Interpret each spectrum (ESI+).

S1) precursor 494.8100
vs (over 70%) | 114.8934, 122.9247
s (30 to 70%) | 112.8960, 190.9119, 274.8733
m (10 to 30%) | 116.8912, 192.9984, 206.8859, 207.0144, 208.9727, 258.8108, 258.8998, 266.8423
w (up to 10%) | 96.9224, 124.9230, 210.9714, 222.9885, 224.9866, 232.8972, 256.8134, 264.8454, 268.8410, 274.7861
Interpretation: Likely inorganic or metal-containing ion. Confidence 0.65. Elutes at 111 s.

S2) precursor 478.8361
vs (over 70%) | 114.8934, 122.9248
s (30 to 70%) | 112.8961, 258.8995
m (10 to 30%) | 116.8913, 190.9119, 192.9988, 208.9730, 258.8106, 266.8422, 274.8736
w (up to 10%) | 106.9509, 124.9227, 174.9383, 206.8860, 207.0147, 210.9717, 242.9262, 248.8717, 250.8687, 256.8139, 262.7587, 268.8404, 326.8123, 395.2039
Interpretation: Likely inorganic or metal-containing ion. Confidence 0.80. Elutes at 111 s.

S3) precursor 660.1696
vs (over 70%) | 145.0608 [C5H9N2O3+]
m (10 to 30%) | 211.0715 [C9H11N2O4+], 264.0326 [C12H10NO4S+], 393.0753 [C17H17N2O7S+]
w (up to 10%) | 70.0294, 130.0499, 194.0270, 195.0111 [C9H7O3S+], 199.0715 [C8H11N2O4+], 207.0113, 236.0378 [C11H10NO3S+], 274.1034 [C10H16N3O6+], 321.0535, 322.0383, 339.0645, 365.0801, 468.1073 [C19H22N3O9S+], 585.1385 [C24H29N2O13S+], 660.1699 [C26H34N3O15S+ precursor]
Interpretation: C26H34N3O15S+; most likely C26H33N3O15S as [M+H]+. No structure assigned. Class: Carboxylic acids and derivatives. Confidence 0.88. Elutes at 117 s.

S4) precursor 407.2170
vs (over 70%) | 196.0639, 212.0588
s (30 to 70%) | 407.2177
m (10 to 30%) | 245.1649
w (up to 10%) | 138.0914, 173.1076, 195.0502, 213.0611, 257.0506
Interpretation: Mass differences fit C6H10O5 to 245.1649. Tentative formulas, best first: C21H31N2O6+ (score 0.39, explains 68%). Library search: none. Elutes at 117 s.

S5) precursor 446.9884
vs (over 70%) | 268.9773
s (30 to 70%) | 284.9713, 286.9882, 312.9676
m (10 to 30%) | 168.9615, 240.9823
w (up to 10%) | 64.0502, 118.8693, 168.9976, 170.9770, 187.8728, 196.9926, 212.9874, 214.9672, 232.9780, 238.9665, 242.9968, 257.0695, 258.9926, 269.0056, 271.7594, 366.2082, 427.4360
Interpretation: Likely inorganic or metal-containing ion. Confidence 0.80. Elutes at 133 s.

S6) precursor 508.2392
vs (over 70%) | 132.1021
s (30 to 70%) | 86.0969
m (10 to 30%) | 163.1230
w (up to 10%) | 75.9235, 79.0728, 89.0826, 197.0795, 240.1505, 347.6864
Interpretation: Small ions: 163.1230 C10H15N2+, 132.1021 C6H14NO2+, 86.0969 C5H12N+. Possible markers: 86.0969 (leucine or isoleucine immonium). Formula: undetermined. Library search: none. Elutes at 137 s.

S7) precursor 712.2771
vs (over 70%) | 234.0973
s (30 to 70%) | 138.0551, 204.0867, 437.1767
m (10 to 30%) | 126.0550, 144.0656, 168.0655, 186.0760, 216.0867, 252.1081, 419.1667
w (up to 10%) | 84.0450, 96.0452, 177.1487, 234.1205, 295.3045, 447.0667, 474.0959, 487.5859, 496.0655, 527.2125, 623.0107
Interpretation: Small ions: 168.0655 C8H10NO3+, 144.0656 C6H10NO3+, 138.0551 C7H8NO2+, 126.0550 C6H8NO2+, 84.0450 C4H6NO+. Tentative formulas, best first: C28H46N3O18+ (score 0.31, explains 89%). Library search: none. Elutes at 139 s.

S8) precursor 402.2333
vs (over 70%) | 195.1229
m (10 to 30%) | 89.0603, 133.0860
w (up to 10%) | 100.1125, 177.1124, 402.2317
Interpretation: Tentative formulas, best first: C16H36NO10+ (score 0.69, explains 96%). If right, neutral C16H32O10, [M+NH4]+. Assuming C16H36NO10+: fragment formulas: 195.1229 C8H19O5+, 133.0860 C6H13O3+, 89.0603 C4H9O2+. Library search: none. Elutes at 140 s.

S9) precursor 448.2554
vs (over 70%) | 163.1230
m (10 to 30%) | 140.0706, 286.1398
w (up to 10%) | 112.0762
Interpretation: Small ions: 163.1230 C10H15N2+, 140.0706 C7H10NO2+, 112.0762 C6H10NO+. Tentative formulas, best first: C22H34N5O5+ (score 0.29, explains 88%). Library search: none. Elutes at 141 s.

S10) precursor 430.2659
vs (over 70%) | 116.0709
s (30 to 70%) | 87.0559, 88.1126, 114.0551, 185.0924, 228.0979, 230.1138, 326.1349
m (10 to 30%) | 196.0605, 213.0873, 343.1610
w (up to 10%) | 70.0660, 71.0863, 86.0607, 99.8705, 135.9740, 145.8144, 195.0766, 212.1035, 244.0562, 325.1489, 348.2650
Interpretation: Small ions: 116.0709 C5H10NO2+, 114.0551 C5H8NO2+, 88.1126 C5H14N+, 87.0559 C3H7N2O+, 86.0607 C4H8NO+. Tentative formulas, best first: C19H36N5O6+ (score 0.30, explains 79%). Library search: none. Elutes at 143 s.

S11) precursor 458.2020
vs (over 70%) | 166.0866 [C9H12NO2+]
s (30 to 70%) | 120.0811 [C8H10N+]
m (10 to 30%) | 163.0386 [C9H7O3+]
w (up to 10%) | 52.0507, 96.0853, 110.0857, 221.8837, 370.1440, 399.0197
Interpretation: Ion formula probably C21H32NO10+. Confidence 0.51. Elutes at 155 s.

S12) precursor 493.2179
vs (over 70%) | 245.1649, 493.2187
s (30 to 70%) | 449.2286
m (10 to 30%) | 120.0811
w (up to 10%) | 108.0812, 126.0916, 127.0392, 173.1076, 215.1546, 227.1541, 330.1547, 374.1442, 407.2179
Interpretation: Mass differences fit CO2 to 449.2286. Tentative formulas, best first: C24H33N2O9+ (score 0.55, explains 100%). Assuming C24H33N2O9+: assigned ions: 449.2286 C23H33N2O7+, 407.2179 C21H31N2O6+, 374.1442 C16H24NO9+, 330.1547 C15H24NO7+, 245.1649 C15H21N2O+, 227.1541 C15H19N2+, 173.1076 C11H13N2+, 126.0916 C7H12NO+, 120.0811 C8H10N+, 108.0812 C7H10N+. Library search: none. Elutes at 155 s.

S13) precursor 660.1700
vs (over 70%) | 145.0609 [C5H9N2O3+]
m (10 to 30%) | 211.0714 [C9H11N2O4+], 264.0326 [C12H10NO4S+], 393.0752 [C17H17N2O7S+]
w (up to 10%) | 70.0295, 130.0501, 194.0272, 195.0112 [C9H7O3S+], 199.0714 [C8H11N2O4+], 236.0377 [C11H10NO3S+], 274.1032 [C10H16N3O6+], 322.0373, 339.0645, 468.1071 [C19H22N3O9S+], 585.1387, 660.1713 [C26H34N3O15S+ precursor]
Interpretation: C26H34N3O15S+; most likely C26H33N3O15S as [M+H]+. No structure assigned. Class: Carboxylic acids and derivatives. Confidence 0.87. Elutes at 155 s.

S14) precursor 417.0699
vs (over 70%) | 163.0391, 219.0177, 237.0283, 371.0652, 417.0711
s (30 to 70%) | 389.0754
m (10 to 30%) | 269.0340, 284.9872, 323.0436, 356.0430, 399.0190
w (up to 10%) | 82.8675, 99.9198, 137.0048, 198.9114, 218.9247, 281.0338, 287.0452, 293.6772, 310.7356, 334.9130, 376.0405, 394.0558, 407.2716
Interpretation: Likely metal adduct ion. A better scan would help confirm this. Confidence 0.72. Elutes at 162 s.

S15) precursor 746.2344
vs (over 70%) | 85.0290 [C4H5O2+], 261.0606 [C10H13O8+]
s (30 to 70%) | 127.0392 [C6H7O3+], 171.0651 [C8H11O4+], 201.0394 [C8H9O6+]
m (10 to 30%) | 71.0134 [C3H3O2+], 83.0498 [C5H7O+], 111.0446 [C6H7O2+], 141.0185 [C6H5O4+], 157.0496 [C7H9O4+], 183.0287 [C8H7O5+]
w (up to 10%) | 69.0342 [C4H5O+], 71.0500, 82.8692, 95.0498, 97.0655, 113.0236 [C5H5O3+], 113.0603, 117.0185 [C4H5O4+], 129.0548 [C6H9O3+], 143.0701 [C7H11O3+], 173.0444, 189.0762 [C8H13O5+], 206.9206, 223.0587, 269.0663, 287.0766 [C12H15O8+], 311.0762 [C14H15O8+]
Interpretation: C28H44NO22+; most likely C28H40O22 as [M+NH4]+. No structure assigned. Confidence 0.84. Elutes at 174 s.

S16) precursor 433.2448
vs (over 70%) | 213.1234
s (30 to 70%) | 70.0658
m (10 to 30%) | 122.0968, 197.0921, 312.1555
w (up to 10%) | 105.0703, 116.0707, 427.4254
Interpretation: Small ions: 122.0968 C8H12N+, 105.0703 C8H9+. Formula: undetermined. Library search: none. Elutes at 182 s.

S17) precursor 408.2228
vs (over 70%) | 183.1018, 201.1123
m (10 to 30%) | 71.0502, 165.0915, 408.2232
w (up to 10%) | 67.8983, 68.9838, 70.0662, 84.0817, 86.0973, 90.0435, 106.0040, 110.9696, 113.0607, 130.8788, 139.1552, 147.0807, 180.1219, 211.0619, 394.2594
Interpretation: Small ions: 165.0915 C10H13O2+. Tentative formulas, best first: C18H34NO9+ (score 0.26, explains 40%). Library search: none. Elutes at 186 s.

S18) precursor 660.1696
vs (over 70%) | 145.0609 [C5H9N2O3+]
m (10 to 30%) | 211.0714 [C9H11N2O4+], 264.0326 [C12H10NO4S+], 393.0752 [C17H17N2O7S+]
w (up to 10%) | 70.0295, 130.0498, 194.0273, 195.0112 [C9H7O3S+], 199.0713 [C8H11N2O4+], 236.0376 [C11H10NO3S+], 274.1034 [C10H16N3O6+], 339.0653, 365.0794, 468.1075 [C19H22N3O9S+], 585.1401 [C24H29N2O13S+], 660.1706 [C26H34N3O15S+ precursor]
Interpretation: C26H34N3O15S+; most likely C26H33N3O15S as [M+H]+. No structure assigned. Class: Carboxylic acids and derivatives. Confidence 0.88. Elutes at 197 s.

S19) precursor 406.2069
vs (over 70%) | 181.0860 [C10H13O3+]
m (10 to 30%) | 86.0973 [C5H12N+], 358.1991
w (up to 10%) | 70.0663, 75.0161, 183.1137, 201.1241, 211.1446, 229.1204, 279.1987, 287.9244, 288.3380
Interpretation: Ion formula probably C18H32NO9+. A better scan would help confirm this. Confidence 0.79. Elutes at 198 s.

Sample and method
Source given for the study: Viridiplantae
Acquired on: Orbitrap Fusion
Setting: botanical garden, adult live plants
Dataset: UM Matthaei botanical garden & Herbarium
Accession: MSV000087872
